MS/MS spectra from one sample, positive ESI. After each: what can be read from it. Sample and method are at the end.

{"spectrum": 1, "precursorMz": 621.3281, "precursorCharge": "1+", "mz": [69.0704, 70.0654, 72.0812, 84.0808, 86.0966, 116.0705, 120.0808, 148.0759, 177.0558, 180.1021, 271.1429, 287.1393, 299.1379, 301.1544, 305.1488, 329.1863, 333.1832, 346.1904, 347.1963, 348.2072, 349.2122, 357.1456, 358.1516, 373.1758, 374.1789, 392.1969, 406.2130, 421.2357, 447.2176, 464.2180, 465.2242, 466.2298, 496.2424, 497.2497, 589.3025, 590.3088], "intensity": [3, 11, 8, 7, 19, 5, 10, 7, 3, 6, 6, 3, 11, 8, 8, 9, 9, 18, 3, 29, 6, 6, 3, 100, 23, 10, 12, 9, 3, 66, 48, 15, 7, 5, 37, 10], "ion": ["", "C4H8N+", "C4H10N+", "C5H10N+", "C5H12N+", "C5H10NO2+", "C8H10N+", "C9H10NO+", "", "C10H14NO2+", "C16H19N2O2+", "", "C17H19N2O3+", "C17H21N2O3+", "C16H21N2O4+", "C19H25N2O3+", "", "C22H24N3O+", "", "C22H26N3O+", "", "C19H21N2O5+", "", "C20H25N2O5+", "", "C23H26N3O3+", "C24H28N3O3+", "", "", "C26H30N3O5+ (C8H15NO2 lost)", "C26H31N3O5+•", "", "C27H34N3O6+ (C7H11NO lost)", "", "C33H41N4O6+ (CH4O lost)", ""]}
Annotation: Ion formula probably C34H45N4O7+. Estimated probability 0.74. tR 3.4 min.

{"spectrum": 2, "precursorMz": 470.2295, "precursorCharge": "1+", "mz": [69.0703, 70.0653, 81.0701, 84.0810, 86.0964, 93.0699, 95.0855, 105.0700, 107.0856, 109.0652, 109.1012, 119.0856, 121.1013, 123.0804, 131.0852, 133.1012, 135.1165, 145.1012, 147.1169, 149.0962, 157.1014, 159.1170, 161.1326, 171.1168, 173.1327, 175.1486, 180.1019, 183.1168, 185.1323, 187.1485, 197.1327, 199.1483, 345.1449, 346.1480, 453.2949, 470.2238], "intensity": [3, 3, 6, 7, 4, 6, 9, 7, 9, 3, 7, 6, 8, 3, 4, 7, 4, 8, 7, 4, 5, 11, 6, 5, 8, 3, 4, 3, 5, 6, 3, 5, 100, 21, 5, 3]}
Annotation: By mass alone: 173.1327 C13H17+, 161.1326 C12H17+, 159.1170 C12H15+, 147.1169 C11H15+, 145.1012 C11H13+, 119.0856 C9H11+, 109.1012 C8H13+, 107.0856 C8H11+, 105.0700 C8H9+, 95.0855 C7H11+, 93.0699 C7H9+, 84.0810 C5H10N+, 81.0701 C6H9+. No confident formula. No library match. tR 3.4 min.

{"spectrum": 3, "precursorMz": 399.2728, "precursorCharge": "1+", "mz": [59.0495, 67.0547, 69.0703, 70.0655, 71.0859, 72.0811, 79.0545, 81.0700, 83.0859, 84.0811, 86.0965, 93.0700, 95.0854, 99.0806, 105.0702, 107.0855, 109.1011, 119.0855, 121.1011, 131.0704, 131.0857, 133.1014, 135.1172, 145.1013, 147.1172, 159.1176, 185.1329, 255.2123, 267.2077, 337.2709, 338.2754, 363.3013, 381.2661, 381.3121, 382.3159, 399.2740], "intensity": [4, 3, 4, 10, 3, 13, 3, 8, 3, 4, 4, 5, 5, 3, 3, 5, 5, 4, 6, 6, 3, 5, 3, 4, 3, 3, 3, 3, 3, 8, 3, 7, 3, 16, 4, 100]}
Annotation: By mass alone: 159.1176 C12H15+, 147.1172 C11H15+, 145.1013 C11H13+, 135.1172 C10H15+, 131.0857 C10H11+, 119.0855 C9H11+, 109.1011 C8H13+, 107.0855 C8H11+, 105.0702 C8H9+, 99.0806 C6H11O+, 95.0854 C7H11+, 93.0700 C7H9+, 86.0965 C5H12N+, 84.0811 C5H10N+, 83.0859 C6H11+, 81.0700 C6H9+, 79.0545 C6H7+, 72.0811 C4H10N+, 71.0859 C5H11+, 70.0655 C4H8N+, 69.0703 C5H9+, 67.0547 C5H7+, 59.0495 C3H7O+. No confident formula. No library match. tR 3.4 min.

{"spectrum": 4, "precursorMz": 564.3206, "precursorCharge": "1+", "mz": [70.0655, 72.0811, 81.0701, 84.0809, 85.0650, 86.0966, 89.0599, 95.0856, 105.0697, 107.0855, 109.1012, 115.0865, 116.0706, 119.0856, 120.0806, 121.1012, 133.1013, 137.0596, 140.0684, 145.1014, 147.1167, 159.1018, 159.1167, 173.1322, 180.1021, 187.1477, 337.2520, 377.2837, 395.2932, 396.2968, 412.2829, 413.3051, 431.3159, 432.3175, 484.3621, 547.3474], "intensity": [34, 36, 32, 22, 17, 40, 47, 37, 19, 23, 22, 22, 21, 20, 18, 19, 20, 39, 25, 18, 21, 19, 22, 20, 21, 19, 43, 24, 40, 17, 24, 59, 100, 26, 36, 22], "ion": ["C4H8N+", "C4H10N+", "C6H9+", "C5H10N+", "C5H9O+", "C5H12N+", "C4H9O2+", "C7H11+", "C8H9+", "C8H11+", "C8H13+", "", "C5H10NO2+", "C9H11+", "C8H10N+", "", "", "C8H9O2+", "", "C11H13+", "C11H15+", "C8H15O3+", "C12H15+", "C13H17+", "C10H14NO2+", "C14H19+", "C24H33O+", "", "", "", "C26H38NO3+ (CH12O6S lost)", "", "", "", "C27H50NO6+ (SO3 lost)", ""]}
Annotation: Ion formula probably C27H50NO9S+. Likely class: Steroids and steroid derivatives. Estimated probability 0.55. tR 3.4 min.

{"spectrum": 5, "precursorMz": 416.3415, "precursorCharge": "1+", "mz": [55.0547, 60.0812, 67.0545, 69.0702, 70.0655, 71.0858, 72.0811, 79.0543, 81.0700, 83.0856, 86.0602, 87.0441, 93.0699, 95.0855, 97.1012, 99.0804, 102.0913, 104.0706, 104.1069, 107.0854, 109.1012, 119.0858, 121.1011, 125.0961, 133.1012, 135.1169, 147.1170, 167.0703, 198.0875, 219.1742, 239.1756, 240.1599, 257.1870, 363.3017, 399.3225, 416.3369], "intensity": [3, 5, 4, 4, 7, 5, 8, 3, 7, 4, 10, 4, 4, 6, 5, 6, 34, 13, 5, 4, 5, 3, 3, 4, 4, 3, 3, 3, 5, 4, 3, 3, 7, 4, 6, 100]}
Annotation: By mass alone: 147.1170 C11H15+, 135.1169 C10H15+, 119.0858 C9H11+, 109.1012 C8H13+, 107.0854 C8H11+, 104.1069 C5H14NO+, 104.0706 C4H10NO2+, 97.1012 C7H13+, 95.0855 C7H11+, 93.0699 C7H9+, 87.0441 C4H7O2+, 86.0602 C4H8NO+, 83.0856 C6H11+, 81.0700 C6H9+, 79.0543 C6H7+, 72.0811 C4H10N+, 71.0858 C5H11+, 70.0655 C4H8N+, 69.0702 C5H9+, 67.0545 C5H7+, 60.0812 C3H10N+, 55.0547 C4H7+. No confident formula. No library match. tR 3.4 min.

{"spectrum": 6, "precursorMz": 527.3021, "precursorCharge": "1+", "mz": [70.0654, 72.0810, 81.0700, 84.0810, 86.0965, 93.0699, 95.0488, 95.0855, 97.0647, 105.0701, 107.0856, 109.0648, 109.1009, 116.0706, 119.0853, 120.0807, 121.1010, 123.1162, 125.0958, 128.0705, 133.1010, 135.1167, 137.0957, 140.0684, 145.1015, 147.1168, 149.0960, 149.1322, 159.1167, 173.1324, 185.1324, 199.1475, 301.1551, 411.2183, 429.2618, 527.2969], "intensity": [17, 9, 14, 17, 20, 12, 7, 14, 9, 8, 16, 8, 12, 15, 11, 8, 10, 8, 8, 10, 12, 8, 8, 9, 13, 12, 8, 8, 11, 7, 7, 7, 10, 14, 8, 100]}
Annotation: By mass alone: 173.1324 C13H17+, 159.1167 C12H15+, 149.1322 C11H17+, 147.1168 C11H15+, 145.1015 C11H13+, 135.1167 C10H15+, 123.1162 C9H15+, 120.0807 C8H10N+, 119.0853 C9H11+, 116.0706 C5H10NO2+, 109.1009 C8H13+, 107.0856 C8H11+, 105.0701 C8H9+, 95.0855 C7H11+, 93.0699 C7H9+, 86.0965 C5H12N+, 84.0810 C5H10N+, 81.0700 C6H9+, 72.0810 C4H10N+, 70.0654 C4H8N+. No confident formula. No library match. tR 3.4 min.

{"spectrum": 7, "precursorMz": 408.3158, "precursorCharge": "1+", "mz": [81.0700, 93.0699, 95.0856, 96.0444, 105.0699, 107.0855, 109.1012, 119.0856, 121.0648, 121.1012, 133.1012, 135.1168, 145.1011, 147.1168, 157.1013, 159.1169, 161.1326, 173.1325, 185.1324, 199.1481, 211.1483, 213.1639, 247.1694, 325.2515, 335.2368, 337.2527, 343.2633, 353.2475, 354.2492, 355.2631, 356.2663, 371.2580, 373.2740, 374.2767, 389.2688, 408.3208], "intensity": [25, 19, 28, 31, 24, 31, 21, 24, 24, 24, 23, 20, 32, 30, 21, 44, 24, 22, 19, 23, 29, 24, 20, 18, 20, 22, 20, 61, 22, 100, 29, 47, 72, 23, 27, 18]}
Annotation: By mass alone: 173.1325 C13H17+, 161.1326 C12H17+, 159.1169 C12H15+, 157.1013 C12H13+, 147.1168 C11H15+, 145.1011 C11H13+, 135.1168 C10H15+, 119.0856 C9H11+, 109.1012 C8H13+, 107.0855 C8H11+, 105.0699 C8H9+, 95.0856 C7H11+, 93.0699 C7H9+, 81.0700 C6H9+. No confident formula. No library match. tR 3.4 min.

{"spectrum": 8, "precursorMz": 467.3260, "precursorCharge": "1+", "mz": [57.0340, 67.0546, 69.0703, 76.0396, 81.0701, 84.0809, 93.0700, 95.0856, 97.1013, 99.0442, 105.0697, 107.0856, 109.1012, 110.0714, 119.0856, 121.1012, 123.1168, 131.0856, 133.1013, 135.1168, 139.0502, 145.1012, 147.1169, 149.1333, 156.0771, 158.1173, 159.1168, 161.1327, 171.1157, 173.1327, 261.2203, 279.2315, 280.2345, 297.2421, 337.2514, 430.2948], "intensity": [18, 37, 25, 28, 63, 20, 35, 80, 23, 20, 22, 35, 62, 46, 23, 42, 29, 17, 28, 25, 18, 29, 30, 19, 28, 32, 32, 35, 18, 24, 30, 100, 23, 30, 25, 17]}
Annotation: By mass alone: 173.1327 C13H17+, 161.1327 C12H17+, 159.1168 C12H15+, 149.1333 C11H17+, 147.1169 C11H15+, 145.1012 C11H13+, 139.0502 C6H7N2O2+, 135.1168 C10H15+, 131.0856 C10H11+, 123.1168 C9H15+, 119.0856 C9H11+, 109.1012 C8H13+, 107.0856 C8H11+, 105.0697 C8H9+, 99.0442 C5H7O2+, 97.1013 C7H13+, 95.0856 C7H11+, 93.0700 C7H9+, 84.0809 C5H10N+, 81.0701 C6H9+, 76.0396 C2H6NO2+, 69.0703 C5H9+, 67.0546 C5H7+, 57.0340 C3H5O+. Ranked ion formulas (unconfirmed): C29H43N2O3+ (90% of fragment height). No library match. tR 3.4 min.

{"spectrum": 9, "precursorMz": 609.3297, "precursorCharge": "1+", "mz": [70.0655, 84.0809, 86.0965, 89.0598, 95.0856, 107.0855, 116.0707, 120.0807, 124.0753, 133.0861, 140.0681, 164.0710, 166.0865, 180.1019, 181.1051, 257.1273, 287.1384, 288.1440, 299.1383, 301.1538, 302.1571, 303.1693, 304.1728, 317.1492, 318.1521, 331.1655, 343.1658, 359.1603, 360.1647, 361.1744, 466.2332, 467.2391, 484.2433, 485.2488, 591.3135, 609.3264], "intensity": [6, 13, 15, 17, 9, 5, 9, 12, 19, 10, 10, 5, 15, 100, 15, 12, 41, 13, 13, 66, 20, 58, 14, 75, 22, 6, 6, 35, 10, 12, 38, 18, 36, 10, 14, 16], "ion": ["C4H8N+", "C5H10N+", "C5H12N+", "", "C7H11+", "C8H11+", "C5H10NO2+", "C8H10N+", "C7H10NO+", "", "", "C9H10NO2+", "C9H12NO2+", "C10H14NO2+", "", "C15H17N2O2+", "C16H19N2O3+", "", "C17H19N2O3+", "C17H21N2O3+", "", "C17H23N2O3+", "", "C17H21N2O4+", "", "C18H23N2O4+", "C19H23N2O4+", "C19H23N2O5+", "", "C19H25N2O5+", "C26H32N3O5+ (C7H13NO2 lost)", "", "C26H34N3O6+ (C7H11NO lost)", "", "", "C33H45N4O7+ (precursor)"]}
Annotation: C33H45N4O7+; most likely C33H44N4O7 as [M+H]+. No structure assigned. Estimated probability 0.81. tR 3.4 min.
Possible structures for C33H44N4O7 [M+H]+ (probability): CCC1=C(C)C(Cc2[nH]c(Cc3[nH]c(CC4NC(=O)C(C)=C4CCO)c(C)c3CCC(=O)O)c(CCC(=O)O)c2C)NC1=O (0.10) | other (0.90)

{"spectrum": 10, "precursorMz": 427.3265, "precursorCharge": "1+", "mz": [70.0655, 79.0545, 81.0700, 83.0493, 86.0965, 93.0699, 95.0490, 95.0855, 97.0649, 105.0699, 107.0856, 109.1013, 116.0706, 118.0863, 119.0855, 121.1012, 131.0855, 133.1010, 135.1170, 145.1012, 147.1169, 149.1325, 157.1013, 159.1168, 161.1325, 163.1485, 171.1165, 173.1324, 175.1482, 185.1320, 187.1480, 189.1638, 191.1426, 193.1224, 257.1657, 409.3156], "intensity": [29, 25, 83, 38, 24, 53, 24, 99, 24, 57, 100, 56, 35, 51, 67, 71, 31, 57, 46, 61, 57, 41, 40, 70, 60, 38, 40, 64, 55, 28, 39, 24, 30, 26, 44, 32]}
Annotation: Mass differences fit H2O to 409.3156. Ranked ion formulas (unconfirmed): C22H43N4O4+ (96% of fragment height). Top candidate: [M+H]+ of C22H42N4O4. If C22H43N4O4+: fragments: 409.3156 C22H41N4O3+, 193.1224 C12H17O2+, 191.1426 C13H19O+, 189.1638 C14H21+, 187.1480 C14H19+, 185.1320 C14H17+, 175.1482 C13H19+, 173.1324 C13H17+, 171.1165 C13H15+, 163.1485 C12H19+, 161.1325 C12H17+, 159.1168 C12H15+, 157.1013 C12H13+, 149.1325 C11H17+, 147.1169 C11H15+, 145.1012 C11H13+, 135.1170 C10H15+, 131.0855 C10H11+, 119.0855 C9H11+, 118.0863 C5H12NO2+, 116.0706 C5H10NO2+, 109.1013 C8H13+, 107.0856 C8H11+, 105.0699 C8H9+, 97.0649 C6H9O+, 95.0855 C7H11+, 95.0490 C6H7O+, 93.0699 C7H9+, 86.0965 C5H12N+, 83.0493 C5H7O+, 81.0700 C6H9+, 79.0545 C6H7+, 70.0655 C4H8N+. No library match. tR 3.4 min.

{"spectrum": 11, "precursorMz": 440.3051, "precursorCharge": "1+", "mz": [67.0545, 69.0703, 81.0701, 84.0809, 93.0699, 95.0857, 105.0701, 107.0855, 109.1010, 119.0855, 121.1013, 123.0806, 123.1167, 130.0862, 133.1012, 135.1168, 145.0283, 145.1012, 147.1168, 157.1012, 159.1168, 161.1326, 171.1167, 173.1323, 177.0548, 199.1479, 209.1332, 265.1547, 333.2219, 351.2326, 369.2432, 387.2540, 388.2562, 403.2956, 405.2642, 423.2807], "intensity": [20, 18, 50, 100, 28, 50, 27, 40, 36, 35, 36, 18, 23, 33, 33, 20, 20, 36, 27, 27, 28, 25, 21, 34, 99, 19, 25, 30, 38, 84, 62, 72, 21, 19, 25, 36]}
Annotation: Mass differences fit NH3 to 423.2807. By mass alone: 173.1323 C13H17+, 171.1167 C13H15+, 161.1326 C12H17+, 159.1168 C12H15+, 157.1012 C12H13+, 147.1168 C11H15+, 145.1012 C11H13+, 135.1168 C10H15+, 123.1167 C9H15+, 123.0806 C8H11O+, 119.0855 C9H11+, 109.1010 C8H13+, 107.0855 C8H11+, 105.0701 C8H9+, 95.0857 C7H11+, 93.0699 C7H9+, 84.0809 C5H10N+, 81.0701 C6H9+, 69.0703 C5H9+, 67.0545 C5H7+. No confident formula. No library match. tR 3.4 min.

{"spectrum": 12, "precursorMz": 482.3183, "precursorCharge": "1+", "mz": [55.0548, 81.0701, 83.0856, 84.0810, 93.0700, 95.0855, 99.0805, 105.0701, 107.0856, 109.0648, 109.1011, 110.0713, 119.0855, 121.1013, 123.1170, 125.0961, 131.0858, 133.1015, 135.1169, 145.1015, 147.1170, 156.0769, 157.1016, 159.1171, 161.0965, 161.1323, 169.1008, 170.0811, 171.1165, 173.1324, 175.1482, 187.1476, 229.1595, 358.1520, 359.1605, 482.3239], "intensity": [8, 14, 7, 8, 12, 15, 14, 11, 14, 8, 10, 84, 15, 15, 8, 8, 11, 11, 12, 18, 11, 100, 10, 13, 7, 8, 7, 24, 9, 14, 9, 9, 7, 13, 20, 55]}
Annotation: By mass alone: 173.1324 C13H17+, 171.1165 C13H15+, 169.1008 C13H13+, 161.1323 C12H17+, 159.1171 C12H15+, 157.1016 C12H13+, 147.1170 C11H15+, 145.1015 C11H13+, 135.1169 C10H15+, 131.0858 C10H11+, 123.1170 C9H15+, 119.0855 C9H11+, 109.1011 C8H13+, 107.0856 C8H11+, 105.0701 C8H9+, 95.0855 C7H11+, 93.0700 C7H9+, 84.0810 C5H10N+, 83.0856 C6H11+, 81.0701 C6H9+, 55.0548 C4H7+. No confident formula. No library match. tR 3.4 min.

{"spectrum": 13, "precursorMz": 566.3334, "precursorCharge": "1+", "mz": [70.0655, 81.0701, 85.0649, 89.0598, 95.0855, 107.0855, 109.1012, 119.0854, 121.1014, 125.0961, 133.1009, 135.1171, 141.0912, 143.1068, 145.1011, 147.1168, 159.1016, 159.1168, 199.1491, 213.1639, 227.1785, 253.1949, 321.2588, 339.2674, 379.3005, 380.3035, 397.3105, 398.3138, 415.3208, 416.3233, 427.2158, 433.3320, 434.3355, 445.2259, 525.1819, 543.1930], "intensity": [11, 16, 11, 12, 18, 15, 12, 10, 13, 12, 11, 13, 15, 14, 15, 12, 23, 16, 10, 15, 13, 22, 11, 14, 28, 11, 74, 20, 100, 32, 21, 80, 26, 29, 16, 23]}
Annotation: Ion formula probably C27H52NO9S+. tR 3.4 min.

{"spectrum": 14, "precursorMz": 452.3093, "precursorCharge": "1+", "mz": [62.0605, 67.0546, 69.0702, 81.0701, 83.0606, 84.0810, 93.0700, 95.0605, 95.0856, 105.0701, 107.0855, 109.1012, 110.0714, 112.0870, 119.0854, 121.1012, 133.1013, 135.1170, 145.1015, 147.1168, 156.0769, 157.1011, 159.1167, 161.1322, 171.1167, 173.1321, 185.1325, 187.1485, 397.3094, 398.3124, 406.3065, 407.3092, 415.3203, 416.3205, 435.2861, 452.3123], "intensity": [5, 3, 3, 7, 4, 3, 3, 9, 7, 3, 5, 6, 57, 5, 4, 4, 4, 3, 5, 4, 32, 3, 5, 3, 3, 4, 3, 3, 3, 3, 17, 5, 3, 4, 3, 100], "ion": ["C2H8NO+", "C5H7+", "C5H9+", "C6H9+", "C4H7N2+", "C5H10N+", "C7H9+", "C5H7N2+", "C7H11+", "C8H9+", "C8H11+", "C8H13+", "C5H8N3+", "C5H10N3+", "C9H11+", "", "", "C10H15+", "C11H13+", "C11H15+", "C6H10N3O2+", "C12H13+", "C12H15+", "C12H17+", "C13H15+", "C13H17+", "C14H17+", "C14H19+", "", "", "C23H40N3O3+ (CH2O2 lost)", "", "", "", "C24H39N2O5+ (NH3 lost)", "C24H42N3O5+ (precursor)"]}
Annotation: Ion formula probably C24H42N3O5+. This scan alone may not settle the call. Estimated probability 0.70. tR 3.5 min.
Possible structures for C24H41N3O5 [M+H]+ (probability): O=C(O)CCCCCCCCCCCCCCCCC(=O)NC(Cc1cnc[nH]1)C(=O)O (in silico) (0.08) | O=C(CCCCCCCC1OC1CCCCCCCCO)NC(Cc1cnc[nH]1)C(=O)O (in silico) (0.05) | other (0.87)

{"spectrum": 15, "precursorMz": 274.2014, "precursorCharge": "1+", "mz": [55.0548, 67.0546, 69.0703, 79.0544, 81.0701, 91.0544, 93.0700, 95.0856, 105.0699, 107.0491, 107.0856, 109.1014, 117.0697, 119.0855, 121.1011, 123.1169, 131.0857, 133.1012, 135.1170, 145.1013, 147.1167, 149.1324, 157.0860, 159.1167, 161.1330, 163.1119, 173.1325, 181.1226, 191.1433, 201.1277, 219.1389, 228.0480, 229.1429, 232.1218, 237.1487, 255.2106], "intensity": [31, 35, 47, 33, 82, 30, 80, 100, 94, 29, 84, 46, 30, 74, 88, 30, 38, 76, 54, 63, 76, 32, 36, 58, 47, 30, 42, 42, 35, 33, 74, 32, 34, 43, 35, 35], "ion": ["C4H7+", "C5H7+", "C5H9+", "C6H7+ (C8H21NO4 lost)", "C6H9+ (C8H19NO4 lost)", "C7H7+ (C7H21NO4 lost)", "C7H9+ (C7H19NO4 lost)", "C7H11+ (C7H17NO4 lost)", "C8H9+ (C6H19NO4 lost)", "C7H7O+ (C7H21NO3 lost)", "C8H11+ (C6H17NO4 lost)", "C8H13+ (C6H15NO4 lost)", "C9H9+ (C5H19NO4 lost)", "C9H11+ (C5H17NO4 lost)", "", "C9H15+ (C5H13NO4 lost)", "C10H11+ (C4H17NO4 lost)", "", "C10H15+ (C4H13NO4 lost)", "C11H13+ (C3H15NO4 lost)", "C11H15+ (C3H13NO4 lost)", "C11H17+ (C3H11NO4 lost)", "C8H13O3+ (C6H15NO lost)", "C12H15+ (C2H13NO4 lost)", "C12H17+ (C2H11NO4 lost)", "C11H15O+ (C3H13NO3 lost)", "C13H17+ (CH11NO4 lost)", "C11H17O2+ (C3H11NO2 lost)", "C13H19O+ (CH9NO3 lost)", "", "", "", "C12H21O4+ (C2H7N lost)", "", "", ""]}
Annotation: C14H28NO4+; most likely C14H24O4 as [M+NH4]+. No structure assigned. Estimated probability 0.77. tR 3.5 min.

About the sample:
Species: Mus musculus
Instrument: Q Exactive
Study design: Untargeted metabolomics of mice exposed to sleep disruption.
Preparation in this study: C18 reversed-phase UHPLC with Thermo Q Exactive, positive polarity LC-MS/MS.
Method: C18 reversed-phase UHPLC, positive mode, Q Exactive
Treatment: sleep disruption (group not specified)
Strain: C57BL/6N
Study: ONR MouseStudy
